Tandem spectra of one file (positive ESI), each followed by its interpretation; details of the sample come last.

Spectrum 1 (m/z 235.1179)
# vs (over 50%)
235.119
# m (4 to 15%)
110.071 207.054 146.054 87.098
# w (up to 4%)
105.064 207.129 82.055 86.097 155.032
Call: Best ion formula, uncertain: C11H15N4O2+. A better scan would help confirm this. tR 0.7 min.

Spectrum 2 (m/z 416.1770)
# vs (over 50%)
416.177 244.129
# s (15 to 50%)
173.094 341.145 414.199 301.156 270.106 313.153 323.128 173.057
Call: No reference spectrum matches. No formula scored well. Precursor loses C2H5NO2 to 341.145. tR 0.8 min.

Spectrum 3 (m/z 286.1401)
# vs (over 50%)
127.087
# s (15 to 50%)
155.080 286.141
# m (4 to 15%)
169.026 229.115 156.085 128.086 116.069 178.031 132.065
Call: Best ion formula, uncertain: C12H20N3O5+. Likely class: Carboxylic acids and derivatives. tR 0.5 min.
Structure candidates for C12H19N3O5 [M+H]+, most likely first: Glycyl-prolyl-hydroxyproline, NCC(=O)N1CCCC1C(=O)N1CC(O)CC1C(=O)O 0.30; Gly-Pro-Hyp, NCC(=O)N1CCCC1C(=O)N1CCC(O)C1C(=O)O 0.12; something else 0.58
Annotated peaks: 286.141 = precursor; 132.065 = C5H10NO3+; 127.087 = C6H11N2O+

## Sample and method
Species: Homo sapiens
Mass spectrometer: maXis
Study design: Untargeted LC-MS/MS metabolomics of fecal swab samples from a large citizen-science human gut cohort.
Clinical group: unhealthy (not otherwise specified)
Extract: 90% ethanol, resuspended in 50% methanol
Material: feces
Dataset: AmericanGut3K dataset
MassIVE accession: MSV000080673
